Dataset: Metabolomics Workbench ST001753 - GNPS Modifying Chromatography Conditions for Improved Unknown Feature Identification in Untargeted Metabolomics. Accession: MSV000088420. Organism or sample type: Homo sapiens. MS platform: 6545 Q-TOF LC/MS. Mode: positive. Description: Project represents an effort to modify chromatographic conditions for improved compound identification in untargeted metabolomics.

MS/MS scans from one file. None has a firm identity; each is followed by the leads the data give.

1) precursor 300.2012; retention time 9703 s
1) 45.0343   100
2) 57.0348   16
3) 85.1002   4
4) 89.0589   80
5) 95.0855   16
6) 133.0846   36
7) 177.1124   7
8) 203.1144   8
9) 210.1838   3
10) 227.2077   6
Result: [M+NH4]+ of C12H26O7, probably Hexaethylene glycol, OCCOCCOCCOCCOCCOCCO. Confidence 0.89.
Possible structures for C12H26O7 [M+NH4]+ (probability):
  89% Hexaethylene glycol, OCCOCCOCCOCCOCCOCCO
  11% none of these
Annotated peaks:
  45.0343 = C2H5O+
  85.1002 = C6H13+
  89.0589 = C4H9O2+ from *CCOCCO
  95.0855 = C7H11+
  133.0846 = C6H13O3+ from *CCOCCOCCO

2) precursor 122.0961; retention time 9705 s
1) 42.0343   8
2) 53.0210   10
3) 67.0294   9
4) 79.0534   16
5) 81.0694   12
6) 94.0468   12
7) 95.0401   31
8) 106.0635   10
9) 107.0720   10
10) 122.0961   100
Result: Ion formula C8H12N+; adduct and structure open.

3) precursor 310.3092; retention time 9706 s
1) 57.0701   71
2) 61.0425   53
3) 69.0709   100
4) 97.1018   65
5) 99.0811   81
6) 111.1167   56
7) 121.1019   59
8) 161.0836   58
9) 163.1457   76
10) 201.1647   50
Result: A weak lead: FA 20:1 amide, C20H39NO, [M+H]+. Confidence 0.58.
Annotated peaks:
  57.0701 = C4H9+
  69.0709 = C5H9+
  97.1018 = C7H13+
  99.0811 = C6H11O+
  111.1167 = C8H15+ (C12H25NO lost)
  121.1019 = C9H13+ (C11H27NO lost)

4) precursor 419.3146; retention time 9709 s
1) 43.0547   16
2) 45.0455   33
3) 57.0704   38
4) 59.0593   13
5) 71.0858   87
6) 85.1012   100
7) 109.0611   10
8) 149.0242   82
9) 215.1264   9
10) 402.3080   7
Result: Ion formula probably C26H43O4+. The call may need more than this one scan. Confidence 0.76.
Annotated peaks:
  43.0547 = C3H7+
  57.0704 = C4H9+
  71.0858 = C5H11+
  85.1012 = C6H13+
  215.1264 = C11H19O4+

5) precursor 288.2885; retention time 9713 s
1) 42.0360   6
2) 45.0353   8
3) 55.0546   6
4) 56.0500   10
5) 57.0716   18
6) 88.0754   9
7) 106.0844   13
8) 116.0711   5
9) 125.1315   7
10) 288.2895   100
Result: Likely formula C17H37NO2 ([M+H]+, ion C17H38NO2+).

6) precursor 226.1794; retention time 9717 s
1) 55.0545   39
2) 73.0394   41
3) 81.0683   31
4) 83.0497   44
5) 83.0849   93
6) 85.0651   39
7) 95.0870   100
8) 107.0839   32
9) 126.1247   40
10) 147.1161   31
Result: Likely formula C13H23NO2 ([M+H]+, ion C13H24NO2+). Confidence 0.81.
Annotated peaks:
  55.0545 = C4H7+ (C9H17NO2 lost)
  83.0497 = C5H7O+ (C8H17NO lost)
  83.0849 = C6H11+ (C7H13NO2 lost)
  85.0651 = C5H9O+ (C8H15NO lost)
  147.1161 = C11H15+ (C2H9NO2 lost)

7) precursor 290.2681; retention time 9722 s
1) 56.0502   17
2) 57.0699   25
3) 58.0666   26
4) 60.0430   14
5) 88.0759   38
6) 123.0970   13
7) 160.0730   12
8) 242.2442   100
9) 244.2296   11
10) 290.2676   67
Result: Ion formula C16H36NO3+; adduct and structure open. This scan alone may not settle the call.

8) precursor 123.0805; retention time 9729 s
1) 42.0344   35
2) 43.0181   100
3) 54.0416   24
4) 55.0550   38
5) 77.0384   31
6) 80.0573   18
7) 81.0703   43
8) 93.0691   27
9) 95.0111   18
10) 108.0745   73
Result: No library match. Formula: undetermined. Mass differences fit CH2O to 93.0691, C2H2O to 81.0703, C2H6O to 77.0384. Fragments with one fitting formula: 93.0691 C7H9+, 81.0703 C6H9+, 77.0384 C6H5+, 55.0550 C4H7+, 43.0181 C2H3O+.

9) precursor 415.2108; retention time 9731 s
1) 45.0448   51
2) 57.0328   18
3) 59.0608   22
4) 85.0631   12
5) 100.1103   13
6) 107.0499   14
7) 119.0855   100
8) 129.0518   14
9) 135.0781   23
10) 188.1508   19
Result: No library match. Formula: undetermined. Fragments with one fitting formula: 119.0855 C9H11+, 107.0499 C7H7O+, 59.0608 C2H7N2+, 57.0328 C3H5O+.

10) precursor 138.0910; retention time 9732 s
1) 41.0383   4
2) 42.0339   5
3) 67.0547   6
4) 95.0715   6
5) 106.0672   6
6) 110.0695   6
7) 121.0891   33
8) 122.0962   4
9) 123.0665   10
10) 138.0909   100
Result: Ion formula probably C8H12NO+. The call may need more than this one scan. Confidence 0.84.
Possible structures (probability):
  18% 2,4,6-Trimethylpyridine 1-oxide, Cc1cc(C)[n+]([O-])c(C)c1 as [M+H]+
  9% 1-hydroxy-2,4,5-trimethylpyridin-1-ium, Cc1cc(C)[n+](O)cc1C as [M]+
  7% 1-hydroxy-2,3,6-trimethylpyridin-1-ium, Cc1ccc(C)[n+](O)c1C as [M]+
  5% 1-hydroxy-2,3,4-trimethylpyridin-1-ium, Cc1cc[n+](O)c(C)c1C as [M]+
  3% 2,3,5-trimethyl-1-oxidopyridin-1-ium, Cc1cc(C)c(C)[n+]([O-])c1 as [M+H]+
  58% none of these
Annotated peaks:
  41.0383 = C3H5+ (C5H7NO lost)
  42.0339 = C2H4N+ (C6H8O lost)
  67.0547 = C5H7+ (C3H5NO lost)
  121.0891 = C8H11N+•
  138.0909 = C8H12NO+ precursor

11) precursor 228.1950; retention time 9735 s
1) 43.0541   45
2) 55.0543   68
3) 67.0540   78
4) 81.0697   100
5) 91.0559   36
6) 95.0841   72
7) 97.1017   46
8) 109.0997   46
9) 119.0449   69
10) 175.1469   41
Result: Ion formula C13H26NO2+; adduct and structure open. This scan alone may not settle the call. Confidence 0.95.
Annotated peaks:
  43.0541 = C3H7+ (C10H19NO2 lost)
  55.0543 = C4H7+ (C9H19NO2 lost)
  67.0540 = C5H7+ (C8H19NO2 lost)
  81.0697 = C6H9+ (C7H17NO2 lost)
  97.1017 = C7H13+ (C6H13NO2 lost)
  175.1469 = C13H19+ (2 H2O + NH3 lost)

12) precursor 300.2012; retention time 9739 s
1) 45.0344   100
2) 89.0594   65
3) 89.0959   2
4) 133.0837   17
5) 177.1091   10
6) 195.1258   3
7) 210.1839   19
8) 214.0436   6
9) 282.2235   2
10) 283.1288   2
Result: [M+NH4]+ of C12H26O7, probably Hexaethylene glycol, OCCOCCOCCOCCOCCOCCO. Confidence 0.89.
Possible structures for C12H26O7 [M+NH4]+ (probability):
  89% Hexaethylene glycol, OCCOCCOCCOCCOCCOCCO
  11% none of these
Annotated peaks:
  45.0344 = C2H5O+
  89.0594 = C4H9O2+ from *CCOCCO

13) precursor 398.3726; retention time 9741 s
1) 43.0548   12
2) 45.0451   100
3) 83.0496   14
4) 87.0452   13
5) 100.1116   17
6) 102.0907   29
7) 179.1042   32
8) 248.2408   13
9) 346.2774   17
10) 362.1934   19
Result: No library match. Candidate ion formulas, none certain: C23H48N3O2+ (score 0.26, explains 47%). Fragments with one fitting formula: 100.1116 C6H14N+, 83.0496 C5H7O+, 43.0548 C3H7+.

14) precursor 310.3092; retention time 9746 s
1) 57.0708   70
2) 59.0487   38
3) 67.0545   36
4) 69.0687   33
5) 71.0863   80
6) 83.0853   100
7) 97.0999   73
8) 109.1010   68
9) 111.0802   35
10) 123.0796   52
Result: Ion formula probably C20H40NO+. Confidence 0.84.
Annotated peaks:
  57.0708 = C4H9+
  59.0487 = C3H7O+
  67.0545 = C5H7+
  69.0687 = C5H9+
  71.0863 = C5H11+
  83.0853 = C6H11+
  97.0999 = C7H13+
  109.1010 = C8H13+
  111.0802 = C7H11O+ (C13H29N lost)
  123.0796 = C8H11O+ (C12H29N lost)

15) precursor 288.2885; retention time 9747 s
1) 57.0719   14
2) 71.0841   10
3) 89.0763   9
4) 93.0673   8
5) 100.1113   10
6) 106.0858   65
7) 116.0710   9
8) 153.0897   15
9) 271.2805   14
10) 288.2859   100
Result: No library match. Candidate ion formulas, none certain: C17H38NO2+ (score 0.43, explains 47%). Fragments with one fitting formula: 106.0858 C4H12NO2+, 100.1113 C6H14N+.
